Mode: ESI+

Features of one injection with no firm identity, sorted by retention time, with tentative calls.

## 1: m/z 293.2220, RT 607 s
(157.1012 5%) "C12H13+"
(159.1169 11%) "C12H15+"
(171.1168 8%)
(173.1325 100%) "C13H17+"
(175.1483 5%) "C13H19+"
(199.1481 50%) "C15H19+ (loss of C2H10N2O2)"
(214.1591 16%) "C15H20N+ (loss of C2H9NO2)"
(216.1387 15%) "C14H18NO+ (loss of C3H11NO)"
(216.1741 9%) "C15H22N+ (loss of C2H7NO2)"
(258.1850 69%) "C17H24NO+ (loss of H2O + NH3)"
-> Best ion formula, uncertain: C17H29N2O2+.

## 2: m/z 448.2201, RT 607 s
(81.0335 4%) "C5H5O+"
(129.0544 4%) "C6H9O3+"
(133.0648 100%) "C9H9O+"
(151.0756 5%) "C9H11O2+"
(155.0703 40%) "C8H11O3+"
(279.1218 9%)
(297.1327 27%) "C15H21O6+"
-> Ion C20H34NO10+, likely [M+NH4]+ of C20H30O10; structure open. This ion alone may not settle the call.

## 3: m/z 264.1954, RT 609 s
(87.0443 8%) "C4H7O2+"
(107.0489 4%) "C7H7O+"
(152.0708 21%) "C8H10NO2+"
(192.1381 14%) "C12H18NO+ (loss of C4H8O)"
(208.1335 11%) "C12H18NO2+ (loss of C4H8)"
(219.1742 6%) "C15H23O+ (loss of CH3NO)"
(223.1152 12%)
(236.2013 8%) "C15H26NO+ (loss of CO)"
(246.1853 3%) "C16H24NO+ (loss of H2O)"
(264.1952 100%) "C16H26NO2+ (precursor)"
-> Ion C16H26NO2+, likely [M+H]+ of C16H25NO2; structure open.

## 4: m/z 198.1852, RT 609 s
(81.0700 27%) "C6H9+"
(83.0856 60%) "C6H11+"
(97.1012 38%) "C7H13+"
(107.0854 26%) "C8H11+ (loss of C4H13NO)"
(115.9574 44%)
(133.9677 82%)
(151.9786 57%)
(163.1481 66%) "C12H19+ (loss of H2O + NH3)"
(181.1590 42%) "C12H21O+ (loss of NH3)"
(198.1854 100%) "C12H24NO+ (precursor)"
-> Ion formula C12H24NO+; adduct and structure open.

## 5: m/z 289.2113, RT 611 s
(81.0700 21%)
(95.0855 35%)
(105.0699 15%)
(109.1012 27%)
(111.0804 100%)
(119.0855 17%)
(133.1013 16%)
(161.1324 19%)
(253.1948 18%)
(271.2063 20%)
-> Formula candidates: C14H29N2O4+ 0.23. By mass alone: 109.1012 C8H13+, 95.0855 C7H11+, 81.0700 C6H9+.

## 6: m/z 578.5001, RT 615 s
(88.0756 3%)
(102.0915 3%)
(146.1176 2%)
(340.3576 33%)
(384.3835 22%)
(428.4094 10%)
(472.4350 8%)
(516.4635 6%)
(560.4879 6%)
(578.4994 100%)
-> Formula candidates: C32H68NO7+ 0.87. If right, neutral C32H67NO7, [M+H]+. Under C32H68NO7+: assigned ions: 560.4879 C32H66NO6+, 516.4635 C30H62NO5+, 472.4350 C28H58NO4+, 428.4094 C26H54NO3+, 384.3835 C24H50NO2+, 340.3576 C22H46NO+, 146.1176 C7H16NO2+, 102.0915 C5H12NO+, 88.0756 C4H10NO+. Precursor loses H2O to 560.4879.

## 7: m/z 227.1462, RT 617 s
(77.0058 3%) "C2H5OS+"
(81.0700 7%) "C6H9+"
(91.0542 2%) "C7H7+"
(95.0855 14%) "C7H11+"
(107.0856 3%) "C8H11+"
(109.1012 4%) "C8H13+"
(121.1011 6%) "C9H13+"
(135.1167 3%) "C10H15+ (loss of C3H8OS)"
(177.1638 12%) "C13H21+ (loss of H2OS)"
(227.1465 100%) "C13H23OS+ (precursor)"
-> Ion C13H23OS+, likely [M+H]+ of C13H22OS; structure open.

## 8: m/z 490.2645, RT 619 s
(83.0493 100%) "C5H7O+"
(118.0861 14%)
(155.0702 54%) "C8H11O3+"
(169.0859 56%) "C9H13O3+"
(219.1744 4%) "C15H23O+"
(255.1239 5%) "C13H19O5+"
(490.2642 18%) "C23H40NO10+ (precursor)"
-> Ion C23H40NO10+, likely [M+NH4]+ of C23H36O10; structure open.

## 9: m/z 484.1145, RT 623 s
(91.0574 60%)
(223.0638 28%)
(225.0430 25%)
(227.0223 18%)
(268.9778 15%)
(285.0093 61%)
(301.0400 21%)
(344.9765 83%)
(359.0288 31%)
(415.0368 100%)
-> Reads as siloxane background ion.

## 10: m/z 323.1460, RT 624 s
(81.0700 14%) "C6H9+"
(93.0697 13%) "C7H9+"
(95.0855 17%) "C7H11+"
(121.1013 12%) "C9H13+"
(133.1010 13%) "C10H13+"
(219.1745 27%)
(223.0940 22%) "C10H16NaO4+"
(243.0401 13%)
(305.2469 14%)
(323.1462 100%) "C15H24NaO6+ (precursor)"
-> Best ion formula, uncertain: C15H24NaO6+.

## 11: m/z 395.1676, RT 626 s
(81.0701 3%) "C6H9+"
(95.0857 3%) "C7H11+"
(195.0629 21%) "C8H12NaO4+"
(223.0942 29%) "C10H16NaO4+"
(281.0994 12%) "C12H18NaO6+"
(295.1149 5%) "C13H20NaO6+"
(309.1301 50%) "C14H22NaO6+ (loss of C4H6O2)"
(395.1674 100%) "C18H28NaO8+ (precursor)"
-> Ion C18H28NaO8+, likely [M+Na]+ of C18H28O8; structure open.
Ranked candidates for C18H28O8 [M+Na]+: CC1CCCC(=O)OC(C)CC(=O)OC(C)CC(=O)OC(C)CC(=O)O1 (in silico), p=15%; other, p=85%

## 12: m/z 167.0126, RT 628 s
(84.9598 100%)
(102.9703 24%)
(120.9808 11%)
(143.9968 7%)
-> Reads as inorganic or metal-containing ion.

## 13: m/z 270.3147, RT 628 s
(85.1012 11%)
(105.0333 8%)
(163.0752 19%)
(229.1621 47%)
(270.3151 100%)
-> Best ion formula, uncertain: C18H40N+.

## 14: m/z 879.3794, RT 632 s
(87.0443 12%) "C4H7O2+"
(155.0704 100%) "C8H11O3+"
(173.0810 11%) "C8H13O4+"
(241.1076 13%) "C12H17O5+"
(259.1177 13%) "C12H19O6+"
(345.1550 8%) "C16H25O8+"
-> [M+H]+ of C40H62O21; best candidate, uncertain: CC(O)CC(=O)OC(C)CC(=O)OC(C)CC(=O)OC(C)CC(=O)OC(C)CC(=O)OC(C)CC(=O)OC(C)CC(=O)OC(C)CC(=O)OC(C)CC(=O)OC(C)CC(=O)O.
Ranked candidates for C40H62O21 [M+H]+: CC(O)CC(=O)OC(C)CC(=O)OC(C)CC(=O)OC(C)CC(=O)OC(C)CC(=O)OC(C)CC(=O)OC(C)CC(=O)OC(C)CC(=O)OC(C)CC(=O)OC(C)CC(=O)O, p=63%; other, p=37%

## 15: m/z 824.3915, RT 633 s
(83.0493 23%) "C5H7O+"
(87.0441 19%) "C4H7O2+"
(101.0598 4%) "C5H9O2+"
(155.0704 100%) "C8H11O3+"
(169.0861 13%) "C9H13O3+"
(173.0811 13%) "C8H13O4+"
(184.0733 8%)
(241.1080 13%) "C12H17O5+"
(259.1179 17%) "C12H19O6+"
(345.1543 12%) "C16H25O8+"
-> Ion C37H62NO19+, likely [M+NH4]+ of C37H58O19; structure open.
Ranked candidates for C37H58O19 [M+NH4]+: COC(=O)CC(C)OC(=O)CC(C)OC(=O)CC(C)OC(=O)CC(C)OC(=O)CC(C)OC(=O)CC(C)OC(=O)CC(C)OC(=O)CC(C)OC(=O)CC(C)O (in silico), p=11%; other, p=89%

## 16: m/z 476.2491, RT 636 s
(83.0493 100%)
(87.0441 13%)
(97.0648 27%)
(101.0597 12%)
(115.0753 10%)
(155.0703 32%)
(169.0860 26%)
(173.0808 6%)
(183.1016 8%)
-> Formula candidates: C22H38NO10+ 0.77. If right, neutral C22H34O10, [M+NH4]+. Under C22H38NO10+: fragment formulas: 183.1016 C10H15O3+, 173.0808 C8H13O4+, 169.0860 C9H13O3+, 155.0703 C8H11O3+, 115.0753 C6H11O2+, 101.0597 C5H9O2+, 97.0648 C6H9O+, 87.0441 C4H7O2+, 83.0493 C5H7O+.

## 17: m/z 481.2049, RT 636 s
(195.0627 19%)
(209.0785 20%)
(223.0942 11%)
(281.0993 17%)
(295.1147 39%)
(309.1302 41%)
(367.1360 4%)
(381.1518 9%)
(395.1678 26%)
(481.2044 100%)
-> Formula candidates: C22H34NaO10+ 0.18.

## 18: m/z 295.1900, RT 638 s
(85.0285 73%) "C4H5O2+"
(101.0233 30%) "C4H5O3+"
(133.1012 11%) "C10H13+"
(139.1117 21%) "C9H15O+"
(175.1117 29%) "C12H15O+"
(193.1223 27%) "C12H17O2+"
(203.1066 11%)
(221.1174 100%) "C13H17O3+ (loss of C4H10O)"
(239.1278 21%) "C13H19O4+ (loss of C4H8)"
(295.1900 25%) "C17H27O4+ (precursor)"
-> Ion C17H27O4+, likely [M+H]+ of C17H26O4; structure open.

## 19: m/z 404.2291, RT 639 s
(83.0492 100%) "C5H7O+"
(97.0648 22%) "C6H9O+"
(101.0597 20%) "C5H9O2+"
(115.0753 22%) "C6H11O2+"
(169.0860 17%) "C9H13O3+"
(183.1015 5%) "C10H15O3+"
-> Ion C19H34NO8+, likely [M+NH4]+ of C19H30O8; structure open.

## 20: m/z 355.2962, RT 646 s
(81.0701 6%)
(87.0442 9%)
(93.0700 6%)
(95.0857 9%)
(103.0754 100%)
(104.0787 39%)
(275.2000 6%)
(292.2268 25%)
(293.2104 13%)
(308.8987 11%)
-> By mass alone: 95.0857 C7H11+, 93.0700 C7H9+, 87.0442 C4H7O2+, 81.0701 C6H9+.

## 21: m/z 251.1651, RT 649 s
(139.0389 16%) "C7H7O3+"
(149.0420 5%)
(163.0576 9%)
(177.0730 8%)
(191.0890 9%)
(195.1015 94%) "C11H15O3+ (loss of C4H8)"
(251.1655 100%) "C15H23O3+ (precursor)"
-> [M+H]+ of C15H22O3; best candidate, uncertain: 3,5-Di-Tert-Butyl-4-Hydroxybenzoic Acid, CC(C)(C)c1cc(C(=O)O)cc(C(C)(C)C)c1O.
Ranked candidates for C15H22O3 [M+H]+: 3,5-Di-Tert-Butyl-4-Hydroxybenzoic Acid, CC(C)(C)c1cc(C(=O)O)cc(C(C)(C)C)c1O, p=56%; other, p=44%

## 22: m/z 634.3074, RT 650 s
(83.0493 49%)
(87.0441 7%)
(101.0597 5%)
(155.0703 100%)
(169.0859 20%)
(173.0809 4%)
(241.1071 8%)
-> Formula candidates: C29H48NO14+ 0.53. If right, neutral C29H44O14, [M+NH4]+. Under C29H48NO14+: fragments: 241.1071 C12H17O5+, 173.0809 C8H13O4+, 169.0859 C9H13O3+, 155.0703 C8H11O3+, 101.0597 C5H9O2+, 87.0441 C4H7O2+, 83.0493 C5H7O+.

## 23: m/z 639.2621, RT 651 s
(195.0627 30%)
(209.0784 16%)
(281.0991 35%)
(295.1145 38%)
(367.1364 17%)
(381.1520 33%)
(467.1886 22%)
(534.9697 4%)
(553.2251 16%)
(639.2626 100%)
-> Formula candidates: C29H44NaO14+ 0.17.

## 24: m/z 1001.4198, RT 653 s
(195.0627 72%) "C8H12NaO4+"
(209.0785 20%) "C9H14NaO4+"
(213.0736 12%) "C8H14NaO5+"
(281.0991 100%) "C12H18NaO6+"
(295.1145 38%) "C13H20NaO6+"
(367.1364 43%) "C16H24NaO8+"
(381.1520 24%) "C17H26NaO8+"
(453.1736 19%)
(467.1885 15%)
(1001.4203 74%) "C45H70NaO23+ (precursor)"
-> Best ion formula, uncertain: C45H70NaO23+.

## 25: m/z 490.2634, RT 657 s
(83.0492 100%) "C5H7O+"
(87.0440 4%) "C4H7O2+"
(97.0648 31%) "C6H9O+"
(101.0597 9%) "C5H9O2+"
(115.0753 4%) "C6H11O2+"
(155.0702 11%) "C8H11O3+"
(169.0860 21%) "C9H13O3+"
(183.1015 9%) "C10H15O3+"
-> Ion C23H40NO10+, likely [M+NH4]+ of C23H36O10; structure open.

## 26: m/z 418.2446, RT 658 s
(83.0492 100%) "C5H7O+"
(87.0441 8%) "C4H7O2+"
(97.0648 90%) "C6H9O+"
(101.0597 25%) "C5H9O2+"
(115.0753 52%) "C6H11O2+"
(119.0856 5%) "C9H11+"
(155.0700 5%) "C8H11O3+"
(169.0858 4%) "C9H13O3+"
(183.1015 20%) "C10H15O3+"
(201.1119 8%) "C10H17O4+"
-> Ion C20H36NO8+, likely [M+NH4]+ of C20H32O8; structure open.

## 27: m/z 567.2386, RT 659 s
(195.0626 23%) "C8H12NaO4+"
(223.0945 11%) "C10H16NaO4+"
(281.0991 39%) "C12H18NaO6+"
(295.1141 6%) "C13H20NaO6+"
(309.1301 30%) "C14H22NaO6+"
(367.1382 20%)
(395.1678 20%)
(453.1739 7%)
(481.2033 18%) "C22H34NaO10+ (loss of C4H6O2)"
(567.2409 100%) "C26H40NaO12+ (precursor)"
-> Ion C26H40NaO12+, likely [M+Na]+ of C26H40O12; structure open.

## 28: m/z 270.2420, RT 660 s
(81.0700 39%) "C6H9+"
(83.0856 36%) "C6H11+"
(85.0648 28%) "C5H9O+"
(95.0855 53%) "C7H11+"
(97.1011 41%) "C7H13+"
(109.1012 36%) "C8H13+"
(123.1168 29%) "C9H15+"
(217.1954 38%) "C16H25+ (loss of 2 H2O + NH3)"
(229.1621 100%)
(270.2425 41%) "C16H32NO2+ (precursor)"
-> Ion formula C16H32NO2+; adduct and structure open.

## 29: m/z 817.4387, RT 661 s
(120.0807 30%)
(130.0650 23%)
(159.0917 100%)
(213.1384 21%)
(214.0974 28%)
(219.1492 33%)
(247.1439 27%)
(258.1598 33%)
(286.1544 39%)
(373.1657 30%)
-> By mass alone: 159.0917 C10H11N2+, 130.0650 C9H8N+, 120.0807 C8H10N+. Often a marker: 159.0917 (tryptophan immonium), 130.0650 (indole methylene), 120.0807 (phenylalanine immonium); isomers are possible.

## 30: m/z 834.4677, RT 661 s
(120.0807 27%) "C8H10N+"
(159.0917 100%) "C10H11N2+"
(214.0974 32%) "C12H12N3O+"
(219.1493 35%) "C13H19N2O+"
(247.1438 34%) "C14H19N2O2+"
(258.1595 34%) "C15H20N3O+"
(286.1545 52%) "C16H20N3O2+"
(373.1664 33%)
(472.2341 20%) "C27H30N5O3+"
(817.4393 34%) "C46H57N8O6+ (loss of NH3)"
-> Best ion formula, uncertain: C46H60N9O6+.

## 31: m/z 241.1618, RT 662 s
(81.0700 7%) "C6H9+"
(95.0855 13%) "C7H11+"
(107.0855 4%) "C8H11+"
(109.1012 12%) "C8H13+"
(121.1011 6%) "C9H13+"
(135.1167 8%) "C10H15+"
(149.1325 4%) "C11H17+ (loss of C3H8OS)"
(191.1793 11%) "C14H23+ (loss of H2OS)"
(223.2056 4%)
(241.1619 100%) "C14H25OS+ (precursor)"
-> Ion C14H25OS+, likely [M+H]+ of C14H24OS; structure open.

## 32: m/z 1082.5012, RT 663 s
(83.0493 22%) "C5H7O+"
(87.0441 10%) "C4H7O2+"
(155.0703 100%) "C8H11O3+"
(169.0859 12%) "C9H13O3+"
(173.0809 8%) "C8H13O4+"
(241.1070 14%) "C12H17O5+"
(255.1225 5%) "C13H19O5+"
(259.1173 11%) "C12H19O6+"
(345.1544 8%) "C16H25O8+"
-> Best ion formula, uncertain: C49H80NO25+.

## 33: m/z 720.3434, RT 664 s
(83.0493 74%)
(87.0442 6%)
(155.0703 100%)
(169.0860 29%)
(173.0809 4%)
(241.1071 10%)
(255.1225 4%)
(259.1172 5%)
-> Formula candidates: C33H54NO16+ 0.68. If right, neutral C33H50O16, [M+NH4]+. Under C33H54NO16+: assigned ions: 259.1172 C12H19O6+, 255.1225 C13H19O5+, 241.1071 C12H17O5+, 173.0809 C8H13O4+, 169.0860 C9H13O3+, 155.0703 C8H11O3+, 87.0442 C4H7O2+, 83.0493 C5H7O+.

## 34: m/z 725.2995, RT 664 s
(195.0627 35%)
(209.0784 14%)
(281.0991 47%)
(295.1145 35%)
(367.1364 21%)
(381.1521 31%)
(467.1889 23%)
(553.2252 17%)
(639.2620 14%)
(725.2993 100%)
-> Formula candidates: C33H50NaO16+ 0.49.
